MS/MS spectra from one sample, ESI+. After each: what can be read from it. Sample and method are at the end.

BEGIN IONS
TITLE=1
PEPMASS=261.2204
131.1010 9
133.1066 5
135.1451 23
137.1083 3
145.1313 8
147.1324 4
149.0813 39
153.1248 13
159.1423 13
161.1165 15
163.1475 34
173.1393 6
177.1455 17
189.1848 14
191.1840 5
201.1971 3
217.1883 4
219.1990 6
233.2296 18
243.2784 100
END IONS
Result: Ion formula C18H29O+; adduct and structure open. This scan alone may not settle the call. Much of the strong signal is not assigned to this ion. Retention time: 12.9 min.

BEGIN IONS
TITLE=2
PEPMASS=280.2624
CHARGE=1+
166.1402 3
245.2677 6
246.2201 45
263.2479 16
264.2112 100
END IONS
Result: Best ion formula, uncertain: C18H34NO+. Much of the strong signal is not assigned to this ion. Retention time: 13.0 min.

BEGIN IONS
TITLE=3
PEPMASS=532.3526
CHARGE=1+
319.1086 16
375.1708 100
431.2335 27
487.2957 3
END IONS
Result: Candidate ion formulas, none certain: C31H51NO4P+ (100% of fragment height). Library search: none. Retention time: 13.1 min.

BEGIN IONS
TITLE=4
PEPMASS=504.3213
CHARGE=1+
319.1094 6 C17H20O4P+
375.1707 100 C21H28O4P+
431.2335 72 C25H36O4P+ loss of C4H11N
487.2961 18 C29H44O4P+ loss of NH3
END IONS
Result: Best ion formula, uncertain: C29H47NO4P+. (p = 0.59). Retention time: 13.2 min.
Chance of each structure for C29H43O4P [M+NH4]+: CC(C)(C)c1cc2c(c(C(C)(C)C)c1)OP(=O)(O)Oc1c(cc(C(C)(C)C)cc1C(C)(C)C)C2, p=0.47 | something else, p=0.53

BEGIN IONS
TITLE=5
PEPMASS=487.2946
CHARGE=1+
319.1087 20 C17H20O4P+
375.1709 100 C21H28O4P+
431.2334 13 C25H36O4P+ loss of C4H8
END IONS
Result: Tentatively CC(C)(C)c1cc2c(c(C(C)(C)C)c1)OP(=O)(O)Oc1c(cc(C(C)(C)C)cc1C(C)(C)C)C2 (C29H43O4P, [M+H]+). (p = 0.54). Retention time: 13.2 min.
Chance of each structure for C29H43O4P [M+H]+: CC(C)(C)c1cc2c(c(C(C)(C)C)c1)OP(=O)(O)Oc1c(cc(C(C)(C)C)cc1C(C)(C)C)C2, p=0.54 | CC(C)(C)c1ccc2c(C(C)(C)C)c1Cc1c(C(C)(C)C)ccc(c1C(C)(C)C)OP(=O)(O)O2, p=0.04 | COP1(=O)Oc2c(cc(C(C)(C)C)cc2C(C)(C)C)-c2cc(C(C)(C)C)cc(C(C)(C)C)c2O1, p=0.04 | CC(C)(C)c1cc2c(c(C(C)(C)C)c1)Cc1c(cc(C(C)(C)C)cc1C(C)(C)C)OP(=O)(O)O2, p=0.04 | something else, p=0.34

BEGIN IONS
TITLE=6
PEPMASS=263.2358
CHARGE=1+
93.0698 2 C7H9+
95.0854 12 C7H11+
97.0647 1
97.1011 1 C7H13+
99.0803 1 C6H11O+
105.0698 1 C8H9+
107.0853 2 C8H11+
109.1010 12 C8H13+
111.0803 1 C7H11O+
113.0959 1 C7H13O+
119.0853 2 C9H11+
121.1009 4 C9H13+
123.1166 8 C9H15+
127.1114 1 C8H15O+
133.1010 4 C10H13+
135.1165 4 C10H15+
137.0957 1 C9H13O+
137.1321 4 C10H17+
141.1271 1 C9H17O+
147.1165 3 C11H15+
149.1322 4 C11H17+
151.1114 1 C10H15O+
151.1478 3 C11H19+
161.1321 3 C12H17+
163.1478 4 C12H19+
165.1634 3 C12H21+ loss of C6H10O
175.1477 3 C13H19+ loss of C5H12O
177.1632 1 C13H21+ loss of C5H10O
179.1789 1 C13H23+ loss of C5H8O
181.1582 1 C12H21O+ loss of C6H10
189.1633 2 C14H21+ loss of C4H10O
203.1789 1
207.1740 1 C14H23O+ loss of C4H8
219.2104 1
245.2258 20 C18H29+ loss of H2O
263.2365 100 precursor
END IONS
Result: Ion formula C18H31O+; adduct and structure open. (p = 1.00). Retention time: 13.1 min.

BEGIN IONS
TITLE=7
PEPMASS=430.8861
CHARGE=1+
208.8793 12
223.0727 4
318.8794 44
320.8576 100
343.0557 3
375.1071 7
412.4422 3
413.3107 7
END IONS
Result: Likely inorganic or metal-containing ion. (p = 0.80). Retention time: 13.1 min.

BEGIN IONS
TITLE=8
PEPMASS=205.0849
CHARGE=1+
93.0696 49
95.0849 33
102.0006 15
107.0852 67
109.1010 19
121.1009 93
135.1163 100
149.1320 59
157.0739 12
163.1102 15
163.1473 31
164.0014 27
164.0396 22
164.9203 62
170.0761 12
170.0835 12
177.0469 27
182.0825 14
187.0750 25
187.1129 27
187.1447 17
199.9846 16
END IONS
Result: Ion formula C12H13O3+; adduct and structure open. This scan alone may not settle the call. Retention time: 13.2 min.

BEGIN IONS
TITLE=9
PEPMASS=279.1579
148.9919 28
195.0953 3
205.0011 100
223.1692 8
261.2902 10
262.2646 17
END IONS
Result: Ion formula C16H23O4+; adduct and structure open. This scan alone may not settle the call. Much of the strong signal is not assigned to this ion. Retention time: 13.5 min.

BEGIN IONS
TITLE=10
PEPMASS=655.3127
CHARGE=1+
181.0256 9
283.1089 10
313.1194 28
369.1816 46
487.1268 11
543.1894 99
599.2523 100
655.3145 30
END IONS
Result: Precursor loses C4H8 to 599.2523. Candidate ion formulas, none certain: C40H44N2NaO5+ (100% of fragment height). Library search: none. Retention time: 13.2 min.

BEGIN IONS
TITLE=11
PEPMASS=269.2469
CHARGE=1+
93.0696 3
95.0853 34 C7H11+
97.1010 18 C7H13+
104.9922 3
107.0853 15 C8H11+
109.1009 100 C8H13+
111.0804 3
111.1166 25 C8H15+
121.1008 22 C9H13+
123.1165 91 C9H15+
125.0958 6 C8H13O+
125.1325 4 C9H17+
127.1114 37 C8H15O+
128.9531 7
135.1164 23 C10H15+
136.0616 5
137.0646 5
137.1320 57 C10H17+
141.1264 4
149.1320 38
151.1476 20 C11H19+
153.1265 3
155.1427 5 C10H19O+
163.1475 34
165.1633 7 C12H21+
167.1431 5 C11H19O+
177.1633 21
191.1789 49 C14H23+ loss of C3H10O2
193.1944 14 C14H25+ loss of C3H8O2
205.1941 3
209.1892 3
223.2045 7 C15H27O+ loss of C2H6O
233.2256 31 C17H29+ loss of 2 H2O
251.1998 18
251.2363 6 C17H31O+ loss of H2O
269.2459 32 precursor
END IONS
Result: C17H33O2+; most likely C17H32O2 as [M+H]+. No structure assigned. (p = 0.85). Retention time: 12.8 min.

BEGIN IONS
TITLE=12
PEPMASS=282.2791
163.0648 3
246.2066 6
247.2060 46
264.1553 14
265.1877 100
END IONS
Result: Best ion formula, uncertain: C18H36NO+. This scan alone may not settle the call. Much of the strong signal is not assigned to this ion. Retention time: 12.7 min.

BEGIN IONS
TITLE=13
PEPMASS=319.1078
263.0461 100 C12H8FN2O4+ loss of C4H8
319.1088 62 precursor
END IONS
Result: Best ion formula, uncertain: C16H16FN2O4+. This scan alone may not settle the call. (p = 0.82). Retention time: 13.7 min.

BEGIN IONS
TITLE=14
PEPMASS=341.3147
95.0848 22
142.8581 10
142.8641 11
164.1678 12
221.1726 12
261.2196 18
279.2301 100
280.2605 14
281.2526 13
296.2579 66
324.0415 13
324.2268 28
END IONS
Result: Best ion formula, uncertain: C20H41N2O2+. This scan alone may not settle the call. Retention time: 13.1 min.

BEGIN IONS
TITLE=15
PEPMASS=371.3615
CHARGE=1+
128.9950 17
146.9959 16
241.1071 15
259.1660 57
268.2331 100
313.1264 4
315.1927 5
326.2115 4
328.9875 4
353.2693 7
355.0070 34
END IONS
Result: Best ion formula, uncertain: C22H47N2O2+. This scan alone may not settle the call. Much of the strong signal is not assigned to this ion. Retention time: 12.6 min.

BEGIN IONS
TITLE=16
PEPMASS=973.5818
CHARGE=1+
319.1223 5 C14H25O4P2+
375.1199 60
431.1915 47
487.2733 100
955.3087 4
END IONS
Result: Best ion formula, uncertain: C58H87O8P2+. This scan alone may not settle the call. (p = 0.82). Retention time: 13.6 min.
Chance of each structure for C29H43O4P [2M+H]+: CC(C)(C)c1cc2c(c(C(C)(C)C)c1)OP(=O)(O)Oc1c(cc(C(C)(C)C)cc1C(C)(C)C)C2, p=0.30 | something else, p=0.70

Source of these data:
Organism or sample type: Mus musculus
Instrument: LTQ Orbitrap Velos
Strain: C57BL/6J
Material: brain cortex
Extract: MPLEx chloroform/methanol, lipid phase
Time: 1 days
Method: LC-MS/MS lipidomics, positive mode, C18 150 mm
Treatment: West Nile virus E218A mutant
Study: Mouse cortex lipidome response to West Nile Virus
